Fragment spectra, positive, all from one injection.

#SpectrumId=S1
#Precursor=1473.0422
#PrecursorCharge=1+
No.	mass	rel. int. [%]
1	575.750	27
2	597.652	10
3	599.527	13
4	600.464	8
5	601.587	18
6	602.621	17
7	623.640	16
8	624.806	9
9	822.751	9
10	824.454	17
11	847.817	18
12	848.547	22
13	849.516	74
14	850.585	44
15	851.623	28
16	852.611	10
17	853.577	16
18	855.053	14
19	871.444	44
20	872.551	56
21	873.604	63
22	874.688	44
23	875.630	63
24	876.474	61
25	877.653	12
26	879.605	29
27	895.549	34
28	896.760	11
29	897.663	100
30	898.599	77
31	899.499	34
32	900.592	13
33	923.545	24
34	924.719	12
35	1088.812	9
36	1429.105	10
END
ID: Ion formula probably C81H152NO17P2+. Another ion of the same compound would help confirm this. Some main peaks are unassigned, so the spectrum may be mixed. Eluted at 66.4 min.

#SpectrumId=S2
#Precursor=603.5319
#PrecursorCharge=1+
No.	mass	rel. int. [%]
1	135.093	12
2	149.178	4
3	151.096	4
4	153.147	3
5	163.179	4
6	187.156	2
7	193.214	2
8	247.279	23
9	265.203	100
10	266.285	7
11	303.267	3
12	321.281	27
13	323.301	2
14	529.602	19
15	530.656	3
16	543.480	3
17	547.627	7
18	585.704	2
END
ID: Ion formula probably C39H71O4+. Eluted at 67.1 min.

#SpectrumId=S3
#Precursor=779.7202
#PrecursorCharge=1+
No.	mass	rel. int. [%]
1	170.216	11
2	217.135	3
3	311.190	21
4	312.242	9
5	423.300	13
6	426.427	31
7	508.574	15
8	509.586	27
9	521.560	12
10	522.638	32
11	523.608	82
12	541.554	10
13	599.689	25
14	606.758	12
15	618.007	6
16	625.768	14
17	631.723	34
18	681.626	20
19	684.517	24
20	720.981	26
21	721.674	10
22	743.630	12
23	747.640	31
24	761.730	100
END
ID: Ion formula probably C48H95N2O5+. Another ion of the same compound would help confirm this. Eluted at 67.0 min.

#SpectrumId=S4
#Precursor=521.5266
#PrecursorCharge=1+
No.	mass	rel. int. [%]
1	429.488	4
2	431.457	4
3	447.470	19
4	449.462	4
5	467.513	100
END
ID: Likely inorganic or metal-containing ion. This scan alone may not settle the call. Estimated probability 0.78. Eluted at 66.8 min.

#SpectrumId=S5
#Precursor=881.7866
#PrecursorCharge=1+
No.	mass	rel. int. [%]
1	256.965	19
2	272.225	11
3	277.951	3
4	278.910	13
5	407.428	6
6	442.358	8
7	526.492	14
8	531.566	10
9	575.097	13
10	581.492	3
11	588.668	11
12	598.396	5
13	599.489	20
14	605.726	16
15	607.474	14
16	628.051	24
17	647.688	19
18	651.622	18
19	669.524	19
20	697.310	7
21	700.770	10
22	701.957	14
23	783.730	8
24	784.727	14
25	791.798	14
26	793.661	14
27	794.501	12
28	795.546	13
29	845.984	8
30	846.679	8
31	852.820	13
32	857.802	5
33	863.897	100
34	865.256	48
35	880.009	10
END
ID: Ion formula probably C53H105N2O7+. Another ion of the same compound would help confirm this. Eluted at 66.7 min.

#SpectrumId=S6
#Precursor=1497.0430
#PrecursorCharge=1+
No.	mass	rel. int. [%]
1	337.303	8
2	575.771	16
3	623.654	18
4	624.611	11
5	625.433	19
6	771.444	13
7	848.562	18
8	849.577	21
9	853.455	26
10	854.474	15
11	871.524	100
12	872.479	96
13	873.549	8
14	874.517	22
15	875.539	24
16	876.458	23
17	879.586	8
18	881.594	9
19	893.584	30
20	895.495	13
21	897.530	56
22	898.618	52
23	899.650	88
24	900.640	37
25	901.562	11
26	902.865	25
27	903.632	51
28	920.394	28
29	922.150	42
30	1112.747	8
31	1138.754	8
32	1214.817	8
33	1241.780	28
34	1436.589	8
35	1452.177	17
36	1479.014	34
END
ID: Ion formula probably C81H153NNaO17P2+. Another ion of the same compound would help confirm this. Some main peaks are unassigned, so the spectrum may be mixed. Eluted at 67.1 min.

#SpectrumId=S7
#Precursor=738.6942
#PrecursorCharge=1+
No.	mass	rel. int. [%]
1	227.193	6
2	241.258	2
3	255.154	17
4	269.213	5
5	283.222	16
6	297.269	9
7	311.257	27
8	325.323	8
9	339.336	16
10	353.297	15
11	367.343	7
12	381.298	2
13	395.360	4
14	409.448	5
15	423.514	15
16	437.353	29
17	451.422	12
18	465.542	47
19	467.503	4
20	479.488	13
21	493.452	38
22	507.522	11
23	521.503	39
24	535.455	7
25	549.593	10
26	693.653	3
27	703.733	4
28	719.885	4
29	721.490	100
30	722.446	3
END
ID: Ion formula probably C46H92NO5+. Eluted at 66.9 min.

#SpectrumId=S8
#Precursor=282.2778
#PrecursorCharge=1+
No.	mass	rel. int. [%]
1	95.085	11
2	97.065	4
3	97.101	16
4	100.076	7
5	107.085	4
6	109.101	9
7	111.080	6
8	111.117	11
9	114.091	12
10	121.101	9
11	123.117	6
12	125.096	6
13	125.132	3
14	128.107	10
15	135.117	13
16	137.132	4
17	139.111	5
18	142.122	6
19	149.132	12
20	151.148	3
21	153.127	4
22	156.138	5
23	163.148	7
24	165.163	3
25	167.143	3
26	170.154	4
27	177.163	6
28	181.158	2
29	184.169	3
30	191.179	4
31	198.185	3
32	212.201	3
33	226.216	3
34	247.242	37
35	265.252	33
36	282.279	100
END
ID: A weak lead: FA 18:1 amide, C18H35NO, [M+H]+. Estimated probability 0.53. Eluted at 66.7 min.

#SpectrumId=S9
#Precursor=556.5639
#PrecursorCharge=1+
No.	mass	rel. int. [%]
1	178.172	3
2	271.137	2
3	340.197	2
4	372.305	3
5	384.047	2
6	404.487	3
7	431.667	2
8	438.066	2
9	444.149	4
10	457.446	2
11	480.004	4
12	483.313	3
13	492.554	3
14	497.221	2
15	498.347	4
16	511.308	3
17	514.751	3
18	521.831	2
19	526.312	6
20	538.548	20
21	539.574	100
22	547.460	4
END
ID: The ion is C35H74NO3+. This scan alone may not settle the call. Some main peaks are unassigned, so the spectrum may be mixed. Eluted at 66.9 min.

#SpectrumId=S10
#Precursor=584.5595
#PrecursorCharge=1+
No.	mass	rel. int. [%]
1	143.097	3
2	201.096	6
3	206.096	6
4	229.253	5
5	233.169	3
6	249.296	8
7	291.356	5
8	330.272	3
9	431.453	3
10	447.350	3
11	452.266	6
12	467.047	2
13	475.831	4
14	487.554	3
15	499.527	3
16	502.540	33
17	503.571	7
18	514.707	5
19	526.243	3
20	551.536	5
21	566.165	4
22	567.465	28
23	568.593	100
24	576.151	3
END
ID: Ion formula probably C36H74NO4+. Eluted at 66.8 min.

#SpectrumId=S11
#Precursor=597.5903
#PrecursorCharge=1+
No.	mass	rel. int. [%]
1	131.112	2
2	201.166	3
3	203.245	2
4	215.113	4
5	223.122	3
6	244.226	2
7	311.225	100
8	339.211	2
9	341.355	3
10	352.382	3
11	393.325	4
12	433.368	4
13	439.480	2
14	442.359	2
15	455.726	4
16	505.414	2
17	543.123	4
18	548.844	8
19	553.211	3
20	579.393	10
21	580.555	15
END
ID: Ion formula probably C37H77N2O3+. This scan alone may not settle the call. Eluted at 67.0 min.

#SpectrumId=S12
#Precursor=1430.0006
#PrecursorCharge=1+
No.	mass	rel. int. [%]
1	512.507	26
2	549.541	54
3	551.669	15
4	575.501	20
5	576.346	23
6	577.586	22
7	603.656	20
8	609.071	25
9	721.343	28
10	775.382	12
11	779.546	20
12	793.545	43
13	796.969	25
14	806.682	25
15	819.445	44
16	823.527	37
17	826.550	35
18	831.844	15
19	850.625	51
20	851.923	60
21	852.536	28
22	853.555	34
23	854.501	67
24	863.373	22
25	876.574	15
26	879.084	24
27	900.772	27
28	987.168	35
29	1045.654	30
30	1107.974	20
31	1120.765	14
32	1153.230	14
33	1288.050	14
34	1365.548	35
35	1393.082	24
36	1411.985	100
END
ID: Ion formula probably C79H147O17P2+. Another ion of the same compound would help confirm this. Some main peaks are unassigned, so the spectrum may be mixed. Eluted at 66.7 min.

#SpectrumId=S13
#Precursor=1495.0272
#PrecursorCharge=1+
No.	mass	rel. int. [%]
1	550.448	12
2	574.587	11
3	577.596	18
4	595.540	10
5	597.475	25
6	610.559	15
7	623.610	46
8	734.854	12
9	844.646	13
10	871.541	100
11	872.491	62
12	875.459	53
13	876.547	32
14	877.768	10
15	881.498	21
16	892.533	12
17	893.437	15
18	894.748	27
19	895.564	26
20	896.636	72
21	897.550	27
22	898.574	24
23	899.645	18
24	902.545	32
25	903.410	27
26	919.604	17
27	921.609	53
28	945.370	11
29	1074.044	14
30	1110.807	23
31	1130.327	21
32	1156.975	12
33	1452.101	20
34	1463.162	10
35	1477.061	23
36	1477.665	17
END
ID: Ion formula probably C81H151NNaO17P2+. Another ion of the same compound would help confirm this. Some main peaks are unassigned, so the spectrum may be mixed. Eluted at 66.4 min.

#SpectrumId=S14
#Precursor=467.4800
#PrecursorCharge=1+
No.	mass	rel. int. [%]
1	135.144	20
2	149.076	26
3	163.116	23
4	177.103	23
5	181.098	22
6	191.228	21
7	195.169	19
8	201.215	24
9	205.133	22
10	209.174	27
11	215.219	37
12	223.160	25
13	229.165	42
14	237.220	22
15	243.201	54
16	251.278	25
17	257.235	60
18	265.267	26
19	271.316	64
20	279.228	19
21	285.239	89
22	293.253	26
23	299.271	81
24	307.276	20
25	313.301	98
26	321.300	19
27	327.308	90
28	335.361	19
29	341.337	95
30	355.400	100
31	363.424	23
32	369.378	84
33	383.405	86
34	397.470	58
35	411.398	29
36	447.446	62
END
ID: Ion formula probably C31H63O2+. This scan alone may not settle the call. Some main peaks are unassigned, so the spectrum may be mixed. Eluted at 66.9 min.

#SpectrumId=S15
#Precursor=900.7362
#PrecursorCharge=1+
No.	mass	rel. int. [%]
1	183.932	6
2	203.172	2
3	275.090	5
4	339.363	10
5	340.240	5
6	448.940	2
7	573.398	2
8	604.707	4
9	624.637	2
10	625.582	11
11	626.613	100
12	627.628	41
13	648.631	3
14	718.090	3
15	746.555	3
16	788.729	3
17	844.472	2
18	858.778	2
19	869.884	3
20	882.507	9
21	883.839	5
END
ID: Ion formula probably C52H103NO8P+. This scan alone may not settle the call. Estimated probability 0.72. Eluted at 66.7 min.

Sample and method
Sample origin: Mus musculus
Instrument: LTQ Orbitrap Velos
Material: brain cortex
Treatment: West Nile virus E218A mutant
Strain: C57BL/6J
Method: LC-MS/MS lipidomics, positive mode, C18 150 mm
Extract: MPLEx chloroform/methanol, lipid phase
Time: 4 days
Study: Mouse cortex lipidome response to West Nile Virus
